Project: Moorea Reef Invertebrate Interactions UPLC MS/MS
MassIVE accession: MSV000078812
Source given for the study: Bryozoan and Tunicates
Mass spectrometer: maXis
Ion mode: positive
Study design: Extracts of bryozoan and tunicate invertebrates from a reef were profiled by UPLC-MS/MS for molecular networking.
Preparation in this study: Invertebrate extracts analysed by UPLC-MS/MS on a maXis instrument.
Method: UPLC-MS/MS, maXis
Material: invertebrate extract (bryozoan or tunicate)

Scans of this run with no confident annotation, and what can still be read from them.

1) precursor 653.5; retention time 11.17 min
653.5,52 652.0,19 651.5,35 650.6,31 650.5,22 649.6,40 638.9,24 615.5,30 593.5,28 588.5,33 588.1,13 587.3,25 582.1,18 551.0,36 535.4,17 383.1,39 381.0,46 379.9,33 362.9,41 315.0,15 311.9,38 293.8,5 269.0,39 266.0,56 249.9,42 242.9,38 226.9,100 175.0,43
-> Reads as inorganic or metal-containing ion.

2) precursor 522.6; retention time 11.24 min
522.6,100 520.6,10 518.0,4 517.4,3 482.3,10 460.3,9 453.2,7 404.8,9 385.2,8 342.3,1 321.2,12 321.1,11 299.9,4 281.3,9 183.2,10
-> Ion formula probably C36H76N+.

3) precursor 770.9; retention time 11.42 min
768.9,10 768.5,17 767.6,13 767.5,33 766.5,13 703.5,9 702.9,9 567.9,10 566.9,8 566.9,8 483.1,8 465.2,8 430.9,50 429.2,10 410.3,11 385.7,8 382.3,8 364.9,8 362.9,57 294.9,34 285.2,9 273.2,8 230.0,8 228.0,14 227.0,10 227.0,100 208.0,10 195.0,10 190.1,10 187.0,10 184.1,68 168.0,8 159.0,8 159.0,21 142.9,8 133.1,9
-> Reads as salt cluster ion (C11H7O18F6Na10+). A better scan would help confirm this.

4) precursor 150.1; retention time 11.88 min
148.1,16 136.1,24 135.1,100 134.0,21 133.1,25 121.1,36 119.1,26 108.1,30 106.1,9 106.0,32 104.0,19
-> Ion formula probably C10H16N+.

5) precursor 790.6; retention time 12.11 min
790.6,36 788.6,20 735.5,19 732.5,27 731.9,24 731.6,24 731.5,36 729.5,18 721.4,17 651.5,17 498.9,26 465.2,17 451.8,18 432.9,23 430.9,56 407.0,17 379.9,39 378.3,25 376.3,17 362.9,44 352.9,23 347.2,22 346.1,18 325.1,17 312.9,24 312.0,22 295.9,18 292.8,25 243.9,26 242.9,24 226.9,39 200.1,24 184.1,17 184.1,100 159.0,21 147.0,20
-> Ion formula probably C44H82NNaO7P+. Another ion of the same compound would help confirm this.

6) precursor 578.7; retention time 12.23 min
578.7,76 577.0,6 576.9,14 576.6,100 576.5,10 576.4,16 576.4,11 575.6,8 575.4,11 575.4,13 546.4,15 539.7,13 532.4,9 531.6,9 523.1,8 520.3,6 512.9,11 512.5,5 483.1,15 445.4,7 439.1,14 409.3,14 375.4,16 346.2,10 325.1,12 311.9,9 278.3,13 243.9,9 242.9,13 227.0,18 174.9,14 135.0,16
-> Ion formula probably C40H84N+.

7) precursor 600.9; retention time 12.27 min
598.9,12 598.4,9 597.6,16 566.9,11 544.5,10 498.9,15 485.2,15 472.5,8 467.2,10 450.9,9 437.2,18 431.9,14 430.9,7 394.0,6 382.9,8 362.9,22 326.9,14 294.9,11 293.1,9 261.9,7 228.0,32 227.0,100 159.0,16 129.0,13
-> Reads as inorganic or metal-containing ion.

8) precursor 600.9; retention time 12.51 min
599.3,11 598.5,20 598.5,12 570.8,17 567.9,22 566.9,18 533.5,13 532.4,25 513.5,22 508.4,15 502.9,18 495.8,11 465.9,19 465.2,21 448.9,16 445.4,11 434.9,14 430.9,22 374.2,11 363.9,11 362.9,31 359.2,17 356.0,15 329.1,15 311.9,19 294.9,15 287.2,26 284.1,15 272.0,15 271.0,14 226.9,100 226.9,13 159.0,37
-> Reads as inorganic or metal-containing ion.
